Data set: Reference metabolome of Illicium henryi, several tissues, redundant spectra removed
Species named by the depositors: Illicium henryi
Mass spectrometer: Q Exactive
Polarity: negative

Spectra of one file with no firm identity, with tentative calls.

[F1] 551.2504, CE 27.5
145.030 100 C9H5O2-
551.247 56 C28H39O11- (precursor)
117.035 32 C8H5O-
163.040 27 C9H7O3-
119.050 22 C8H7O-
59.014 13 C2H3O2-
205.051 12 C11H9O4-
161.061 11 C10H9O2-
265.072 7 C13H13O6-
71.014 5 C3H3O2-
149.097 5 C10H13O-
133.066 5 C9H9O-
329.234 4 C18H33O5-
177.056 4 C10H9O3-
Interpretation: Ion formula probably C28H39O11-. Estimated probability 0.65.

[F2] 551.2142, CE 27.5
521.204 100 C26H33O11- loss of CH2O
59.014 94 C2H3O2-
533.203 81 C27H33O11- loss of H2O
71.014 31 C3H3O2-
101.024 22 C4H5O3-
215.129 21 C11H19O4-
89.024 17 C3H5O3-
503.155 15
281.141 14 C15H21O5-
85.030 14 C4H5O2-
506.180 14 C25H30O11-•
113.025 13 C5H5O3-
311.093 13 C18H15O5-
389.255 10
359.151 10 C20H23O6-
73.030 9 C3H5O2-
313.108 9 C18H17O5-
116.929 9
57.035 9 C3H5O-
491.158 9
87.009 8 C3H3O3-
344.127 7
341.105 6
518.180 5
371.151 4 C21H23O6-
161.045 4 C6H9O5-
83.014 4 C4H3O2-
Interpretation: Tentatively COc1cc(C2Oc3c(OC)cc(CCCOC4OC(CO)C(O)C(O)C4O)cc3C2CO)cc(OC)c1O or a related isomer (C27H36O12, [M-H]-). Estimated probability 0.50.
Chance of each structure for C27H36O12 [M-H]-: COc1cc(C2Oc3c(OC)cc(CCCOC4OC(CO)C(O)C(O)C4O)cc3C2CO)cc(OC)c1O: 0.26; other: 0.74

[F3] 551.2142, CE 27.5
311.093 100 C18H15O5-
341.140 86 C20H21O5-
326.116 72 C19H18O5-•
283.098 48 C17H15O4-
59.014 37 C2H3O2-
89.024 33 C3H5O3-
71.014 17 C3H3O2-
325.108 11 C19H17O5-
255.103 10 C16H15O3-
149.046 8 C5H9O5-
389.162 7 C21H25O7-
298.123 6
295.098 5 C18H15O4-
269.119 5 C17H17O3-
329.140 5 C19H21O5-
374.139 4
Interpretation: C27H35O12-; most likely C27H36O12 as [M-H]-. No structure assigned. Estimated probability 0.86.

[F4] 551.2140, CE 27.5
521.203 100 C26H33O11- loss of CH2O
59.014 87 C2H3O2-
533.203 75 C27H33O11- loss of H2O
71.014 29 C3H3O2-
101.024 21 C4H5O3-
503.157 18 C25H27O11- loss of C2H8O
311.093 17 C18H15O5-
89.024 15 C3H5O3-
85.029 14 C4H5O2-
73.029 12 C3H5O2-
344.127 12 C19H20O6-•
506.182 11
341.103 10 C19H17O6-
491.158 9 C24H27O11- loss of C3H8O
113.024 9 C5H5O3-
389.254 9
359.150 8 C20H23O6-
313.107 8
518.179 7
215.128 7 C11H19O4-
83.014 7 C4H3O2-
329.139 6 C19H21O5-
356.127 6
Interpretation: Tentatively COc1cc(C2Oc3c(OC)cc(CCCOC4OC(CO)C(O)C(O)C4O)cc3C2CO)cc(OC)c1O or a related isomer (C27H36O12, [M-H]-). Estimated probability 0.50.
Chance of each structure for C27H36O12 [M-H]-: COc1cc(C2Oc3c(OC)cc(CCCOC4OC(CO)C(O)C(O)C4O)cc3C2CO)cc(OC)c1O: 0.26; other: 0.74

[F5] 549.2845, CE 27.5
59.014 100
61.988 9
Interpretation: Small ions: 59.014 C2H3O2-. Candidate ion formulas, none certain: C27H42N4O6P- (score 0.22, explains 78%). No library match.

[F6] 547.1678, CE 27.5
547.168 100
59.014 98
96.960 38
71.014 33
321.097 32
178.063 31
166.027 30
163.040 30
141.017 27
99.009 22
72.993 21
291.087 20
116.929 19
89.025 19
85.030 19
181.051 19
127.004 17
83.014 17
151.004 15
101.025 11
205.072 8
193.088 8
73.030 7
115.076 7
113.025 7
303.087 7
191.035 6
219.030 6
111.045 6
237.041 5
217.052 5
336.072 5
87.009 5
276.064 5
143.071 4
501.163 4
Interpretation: Small ions: 127.004 C5H3O4-, 115.076 C6H11O2-, 113.025 C5H5O3-, 111.045 C6H7O2-, 101.025 C4H5O3-, 99.009 C4H3O3-, 89.025 C3H5O3-, 85.030 C4H5O2-, 83.014 C4H3O2-, 73.030 C3H5O2-, 72.993 C2HO3-, 71.014 C3H3O2-, 59.014 C2H3O2-. Commonly read as 89.025 (lactate), though other structures fit. No formula scored well. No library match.

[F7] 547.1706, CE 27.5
96.960 100 HO4S-
Interpretation: Ion formula probably C20H35O15S-. Estimated probability 0.58.

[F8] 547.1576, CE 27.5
175.025 100 C6H7O6-
115.004 88 C4H3O4-
87.009 50 C3H3O3-
71.014 29 C3H3O2-
139.004 20
157.014 20 C6H5O5-
59.014 19 C2H3O2-
295.109 13 C17H15N2O3-
485.156 11 C24H25N2O9- loss of CH2O3
111.009 11 C5H3O3-
371.126 10 C19H19N2O6-
467.144 8
327.136 6 C18H19N2O4-
429.131 6 C21H21N2O8-
83.014 5 C4H3O2-
339.099 4 C18H15N2O5-
85.030 4 C4H5O2-
Interpretation: Ion formula probably C25H27N2O12-. Estimated probability 0.71.
